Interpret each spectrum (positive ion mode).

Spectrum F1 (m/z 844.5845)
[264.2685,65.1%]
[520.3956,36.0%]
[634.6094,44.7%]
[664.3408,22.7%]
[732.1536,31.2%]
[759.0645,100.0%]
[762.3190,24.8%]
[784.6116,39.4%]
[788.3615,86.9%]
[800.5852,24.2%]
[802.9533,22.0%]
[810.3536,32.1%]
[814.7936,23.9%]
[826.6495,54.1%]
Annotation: Tentative composition C49H83NO8P+. A better scan would help confirm this. Some main peaks are unassigned, so the spectrum may be mixed. RT = 859 s

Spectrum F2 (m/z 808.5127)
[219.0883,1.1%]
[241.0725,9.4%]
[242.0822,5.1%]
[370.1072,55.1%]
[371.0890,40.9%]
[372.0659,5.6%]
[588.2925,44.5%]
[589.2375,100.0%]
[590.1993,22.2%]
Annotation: Tentative composition C48H69N3NaO6+. What was isolated is the M+2 isotope of that ion. RT = 847 s

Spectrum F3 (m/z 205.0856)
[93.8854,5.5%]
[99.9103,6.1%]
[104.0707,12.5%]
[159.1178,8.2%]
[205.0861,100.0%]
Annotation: Tentative composition C12H13O3+. A better scan would help confirm this. RT = 822 s

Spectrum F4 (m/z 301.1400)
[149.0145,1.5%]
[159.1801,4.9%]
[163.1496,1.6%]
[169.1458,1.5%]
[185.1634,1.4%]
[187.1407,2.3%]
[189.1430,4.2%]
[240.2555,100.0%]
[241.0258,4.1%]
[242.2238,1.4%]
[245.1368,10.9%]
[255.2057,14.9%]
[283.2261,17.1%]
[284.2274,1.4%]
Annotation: Composition C16H22NaO4+; not identified further. This ion alone may not settle the call. RT = 852 s

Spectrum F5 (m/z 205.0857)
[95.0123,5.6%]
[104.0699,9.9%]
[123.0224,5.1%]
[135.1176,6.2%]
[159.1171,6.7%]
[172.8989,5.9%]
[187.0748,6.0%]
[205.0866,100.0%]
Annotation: Tentative composition C12H13O3+. A better scan would help confirm this. RT = 780 s

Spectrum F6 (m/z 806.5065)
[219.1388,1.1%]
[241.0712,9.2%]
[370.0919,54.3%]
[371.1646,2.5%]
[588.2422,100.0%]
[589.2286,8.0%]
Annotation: Tentative composition C48H69N3NaO6+. A better scan would help confirm this. RT = 843 s

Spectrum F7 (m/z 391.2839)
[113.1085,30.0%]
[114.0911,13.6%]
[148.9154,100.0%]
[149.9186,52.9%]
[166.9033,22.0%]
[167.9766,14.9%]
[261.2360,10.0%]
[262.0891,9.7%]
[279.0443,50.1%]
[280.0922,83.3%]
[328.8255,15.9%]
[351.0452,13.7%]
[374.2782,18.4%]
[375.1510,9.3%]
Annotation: Tentative composition C24H39O4+. A better scan would help confirm this. Some main peaks are unassigned, so the spectrum may be mixed. RT = 795 s

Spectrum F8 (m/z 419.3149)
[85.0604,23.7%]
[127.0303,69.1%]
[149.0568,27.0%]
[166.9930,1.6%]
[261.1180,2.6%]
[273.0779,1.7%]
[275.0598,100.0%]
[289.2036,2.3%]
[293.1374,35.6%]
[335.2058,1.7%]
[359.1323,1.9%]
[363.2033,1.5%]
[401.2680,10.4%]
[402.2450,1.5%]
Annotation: Composition C26H43O4+; not identified further. A better scan would help confirm this. Some main peaks are unassigned, so the spectrum may be mixed. RT = 824 s

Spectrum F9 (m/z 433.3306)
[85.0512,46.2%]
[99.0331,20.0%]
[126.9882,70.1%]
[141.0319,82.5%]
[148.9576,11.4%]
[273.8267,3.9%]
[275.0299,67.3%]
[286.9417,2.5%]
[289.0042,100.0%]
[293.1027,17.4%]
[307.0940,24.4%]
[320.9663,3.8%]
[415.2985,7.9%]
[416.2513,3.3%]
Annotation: Tentative composition C27H45O4+. A better scan would help confirm this. Some main peaks are unassigned, so the spectrum may be mixed. RT = 865 s

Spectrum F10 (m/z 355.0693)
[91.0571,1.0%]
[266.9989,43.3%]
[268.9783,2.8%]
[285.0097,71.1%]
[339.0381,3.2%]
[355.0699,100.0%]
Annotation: Reads as siloxane background ion. RT = 817 s

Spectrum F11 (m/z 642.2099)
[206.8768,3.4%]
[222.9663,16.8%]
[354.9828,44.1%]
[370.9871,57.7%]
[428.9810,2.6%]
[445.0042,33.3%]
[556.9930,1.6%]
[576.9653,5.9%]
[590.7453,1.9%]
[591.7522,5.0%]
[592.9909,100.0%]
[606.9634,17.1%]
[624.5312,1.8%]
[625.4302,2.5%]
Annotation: Reads as siloxane background ion. A better scan would help confirm this. RT = 780 s

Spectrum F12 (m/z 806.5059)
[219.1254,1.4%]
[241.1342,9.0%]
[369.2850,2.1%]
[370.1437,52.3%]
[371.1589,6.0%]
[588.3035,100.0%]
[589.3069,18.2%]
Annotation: C48H69N3NaO6+; most likely C48H69N3O6 as [M+Na]+. No structure assigned. Class: Benzene and substituted derivatives. A better scan would help confirm this. RT = 856 s.
Peak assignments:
241.1342 C15H17N2O+
370.1437 C24H20NO3+
588.3035 C32H43N3NaO6+
Structure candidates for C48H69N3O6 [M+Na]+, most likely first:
Irganox 3114, CC(C)(C)c1cc(Cn2c(=O)n(Cc3cc(C(C)(C)C)c(O)c(C(C)(C)C)c3)c(=O)n(Cc3cc(C(C)(C)C)c(O)c(C(C)(C)C)c3)c2=O)cc(C(C)(C)C)c1O: 0.30
not listed: 0.70

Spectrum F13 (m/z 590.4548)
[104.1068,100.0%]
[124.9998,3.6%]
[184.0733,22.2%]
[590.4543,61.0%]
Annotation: A weak lead: LPC O-24:2, C32H64NO6P, [M+H]+. RT = 763 s.
Peak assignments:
104.1068 C5H14NO+
184.0733 C5H15NO4P+
590.4543 C32H65NO6P+ (precursor)

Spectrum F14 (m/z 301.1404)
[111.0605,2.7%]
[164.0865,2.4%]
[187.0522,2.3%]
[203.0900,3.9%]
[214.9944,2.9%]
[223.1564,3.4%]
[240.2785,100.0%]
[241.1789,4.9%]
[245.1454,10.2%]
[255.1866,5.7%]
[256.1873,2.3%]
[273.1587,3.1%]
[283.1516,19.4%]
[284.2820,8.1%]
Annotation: Tentative composition C16H22NaO4+. A better scan would help confirm this. RT = 869 s

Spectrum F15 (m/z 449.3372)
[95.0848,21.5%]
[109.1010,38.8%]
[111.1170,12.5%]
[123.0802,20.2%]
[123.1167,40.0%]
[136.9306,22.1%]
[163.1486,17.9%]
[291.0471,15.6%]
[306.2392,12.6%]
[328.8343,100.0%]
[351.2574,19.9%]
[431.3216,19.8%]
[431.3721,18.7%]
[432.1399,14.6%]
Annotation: Tentative composition C26H45N2O4+. A better scan would help confirm this. RT = 796 s

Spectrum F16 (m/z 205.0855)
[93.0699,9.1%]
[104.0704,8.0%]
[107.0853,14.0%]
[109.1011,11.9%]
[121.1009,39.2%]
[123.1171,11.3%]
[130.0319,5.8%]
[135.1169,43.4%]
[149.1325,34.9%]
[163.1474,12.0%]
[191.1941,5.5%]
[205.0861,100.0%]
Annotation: Tentative composition C12H13O3+. A better scan would help confirm this. RT = 832 s

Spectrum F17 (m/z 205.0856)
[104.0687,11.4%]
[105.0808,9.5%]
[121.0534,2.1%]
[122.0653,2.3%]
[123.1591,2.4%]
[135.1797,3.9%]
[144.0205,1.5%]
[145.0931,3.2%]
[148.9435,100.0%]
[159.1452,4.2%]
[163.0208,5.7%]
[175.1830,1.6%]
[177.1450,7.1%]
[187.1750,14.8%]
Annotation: Tentative composition C12H13O3+. A better scan would help confirm this. Some main peaks are unassigned, so the spectrum may be mixed. RT = 801 s

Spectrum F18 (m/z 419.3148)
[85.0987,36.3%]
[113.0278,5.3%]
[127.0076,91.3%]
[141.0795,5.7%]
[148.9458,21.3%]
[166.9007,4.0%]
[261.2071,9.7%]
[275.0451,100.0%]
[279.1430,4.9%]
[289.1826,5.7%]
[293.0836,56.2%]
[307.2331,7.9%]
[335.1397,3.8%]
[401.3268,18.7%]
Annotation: Composition C26H43O4+; not identified further. A better scan would help confirm this. Some main peaks are unassigned, so the spectrum may be mixed. RT = 802 s

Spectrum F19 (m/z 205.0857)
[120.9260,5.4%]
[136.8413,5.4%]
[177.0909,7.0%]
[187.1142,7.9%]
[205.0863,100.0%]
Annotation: Tentative composition C12H13O3+. A better scan would help confirm this. RT = 762 s

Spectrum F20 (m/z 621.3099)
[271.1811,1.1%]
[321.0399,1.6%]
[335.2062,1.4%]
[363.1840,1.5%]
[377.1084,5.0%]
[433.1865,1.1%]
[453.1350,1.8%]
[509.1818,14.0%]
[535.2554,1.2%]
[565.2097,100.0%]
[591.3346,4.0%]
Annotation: Composition C33H51O7P2+; not identified further. A better scan would help confirm this. Some main peaks are unassigned, so the spectrum may be mixed. RT = 772 s

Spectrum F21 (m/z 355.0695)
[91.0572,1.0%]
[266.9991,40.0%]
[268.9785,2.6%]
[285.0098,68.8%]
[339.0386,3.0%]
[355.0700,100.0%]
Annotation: Reads as siloxane background ion. RT = 783 s

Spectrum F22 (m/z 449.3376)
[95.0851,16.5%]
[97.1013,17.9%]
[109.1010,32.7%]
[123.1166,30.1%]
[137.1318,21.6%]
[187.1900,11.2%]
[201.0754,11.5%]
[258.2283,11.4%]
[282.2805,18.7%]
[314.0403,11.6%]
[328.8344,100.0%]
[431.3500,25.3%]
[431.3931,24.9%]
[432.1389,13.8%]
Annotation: Tentative composition C26H45N2O4+. A better scan would help confirm this. RT = 759 s

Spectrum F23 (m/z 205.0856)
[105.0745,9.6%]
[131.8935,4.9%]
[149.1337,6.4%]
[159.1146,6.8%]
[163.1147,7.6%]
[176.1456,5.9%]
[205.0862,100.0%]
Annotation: Tentative composition C12H13O3+. A better scan would help confirm this. RT = 869 s

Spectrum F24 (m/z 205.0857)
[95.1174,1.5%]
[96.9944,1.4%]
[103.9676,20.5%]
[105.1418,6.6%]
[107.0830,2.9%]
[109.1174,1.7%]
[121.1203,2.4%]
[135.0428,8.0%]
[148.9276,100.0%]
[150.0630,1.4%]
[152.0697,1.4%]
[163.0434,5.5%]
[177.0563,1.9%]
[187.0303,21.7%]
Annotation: Tentative composition C12H13O3+. A better scan would help confirm this. Some main peaks are unassigned, so the spectrum may be mixed. RT = 762 s

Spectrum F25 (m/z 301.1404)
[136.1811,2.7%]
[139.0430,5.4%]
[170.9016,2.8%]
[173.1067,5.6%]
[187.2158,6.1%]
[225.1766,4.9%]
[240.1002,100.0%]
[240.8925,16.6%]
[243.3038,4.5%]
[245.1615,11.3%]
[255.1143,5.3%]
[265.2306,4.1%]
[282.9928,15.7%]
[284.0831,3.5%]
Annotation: Tentative composition C16H22NaO4+. A better scan would help confirm this. RT = 822 s

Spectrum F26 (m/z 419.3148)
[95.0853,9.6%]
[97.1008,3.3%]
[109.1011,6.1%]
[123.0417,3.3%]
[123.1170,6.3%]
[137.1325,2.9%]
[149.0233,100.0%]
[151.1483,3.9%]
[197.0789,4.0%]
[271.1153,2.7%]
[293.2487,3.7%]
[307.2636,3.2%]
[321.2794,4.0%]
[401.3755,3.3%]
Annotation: Tentatively Diisononyl phthalate, CC(C)CCCCCCOC(=O)c1ccccc1C(=O)OCCCCCCC(C)C or a related isomer (C26H42O4, [M+H]+). Class: Benzene and substituted derivatives. RT = 801 s.
Peak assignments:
95.0853 C7H11+
109.1011 C8H13+
123.1170 C9H15+
149.0233 C8H5O3+
321.2794 C21H37O2+ loss of C5H6O2
Structure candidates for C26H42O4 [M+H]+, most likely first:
Diisononyl phthalate, CC(C)CCCCCCOC(=O)c1ccccc1C(=O)OCCCCCCC(C)C: 0.59
Octyl decyl phthalate, CCCCCCCCCCOC(=O)c1ccccc1C(=O)OCCCCCCCC: 0.03
Dinonyl phthalate, CCCCCCCCCOC(=O)c1ccccc1C(=O)OCCCCCCCCC: 0.03
not listed: 0.35

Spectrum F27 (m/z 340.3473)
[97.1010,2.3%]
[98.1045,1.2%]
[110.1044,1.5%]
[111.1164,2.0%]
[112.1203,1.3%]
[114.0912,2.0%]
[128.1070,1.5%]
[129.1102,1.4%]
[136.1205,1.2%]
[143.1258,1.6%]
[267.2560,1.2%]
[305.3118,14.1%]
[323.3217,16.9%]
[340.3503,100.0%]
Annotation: Losses from the precursor: NH3 to 323.3217, H2O + NH3 to 305.3118. Fragments with one fitting formula: 128.1070 C7H14NO+, 114.0912 C6H12NO+, 111.1164 C8H15+, 97.1010 C7H13+. RT = 839 s

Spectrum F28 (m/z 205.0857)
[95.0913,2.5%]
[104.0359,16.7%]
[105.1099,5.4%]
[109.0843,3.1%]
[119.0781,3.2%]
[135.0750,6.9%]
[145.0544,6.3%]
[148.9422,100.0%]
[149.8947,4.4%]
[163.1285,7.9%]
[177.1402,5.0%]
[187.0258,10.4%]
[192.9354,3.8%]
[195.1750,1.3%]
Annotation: Tentative composition C12H13O3+. A better scan would help confirm this. Some main peaks are unassigned, so the spectrum may be mixed. RT = 781 s

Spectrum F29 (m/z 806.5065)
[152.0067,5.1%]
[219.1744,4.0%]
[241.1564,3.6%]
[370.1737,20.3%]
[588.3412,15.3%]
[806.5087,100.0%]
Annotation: Tentatively CC(C)Cc1cc(Cn2c(=O)n(Cc3cc(CC(C)C)c(O)c(C(C)(C)C)c3)c(=O)n(Cc3cc(CC(C)C)c(O)c(C(C)(C)C)c3)c2=O)cc(C(C)(C)C)c1O or a related isomer (C48H69N3O6, [M+Na]+). Class: Benzene and substituted derivatives. RT = 842 s.
Peak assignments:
152.0067 C3H3N3NaO3+
219.1744 C15H23O+
241.1564 C15H22NaO+
370.1737 C18H25N3NaO4+
806.5087 C48H69N3NaO6+ (precursor)
Structure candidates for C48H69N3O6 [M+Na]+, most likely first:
Irganox 3114, CC(C)(C)c1cc(Cn2c(=O)n(Cc3cc(C(C)(C)C)c(O)c(C(C)(C)C)c3)c(=O)n(Cc3cc(C(C)(C)C)c(O)c(C(C)(C)C)c3)c2=O)cc(C(C)(C)C)c1O: 0.30
CC(C)Cc1cc(Cn2c(=O)n(Cc3cc(CC(C)C)c(O)c(C(C)(C)C)c3)c(=O)n(Cc3cc(CC(C)C)c(O)c(C(C)(C)C)c3)c2=O)cc(C(C)(C)C)c1O: 0.03
not listed: 0.67

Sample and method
Sample origin: Homo sapiens
Mass spectrometer: LTQ Velos ETD
Study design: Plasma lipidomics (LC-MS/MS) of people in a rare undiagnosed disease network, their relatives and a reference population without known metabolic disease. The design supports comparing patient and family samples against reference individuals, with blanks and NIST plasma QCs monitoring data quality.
Material: blood plasma
Clinical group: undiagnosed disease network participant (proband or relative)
Method: LC-MS/MS lipidomics positive mode
Project: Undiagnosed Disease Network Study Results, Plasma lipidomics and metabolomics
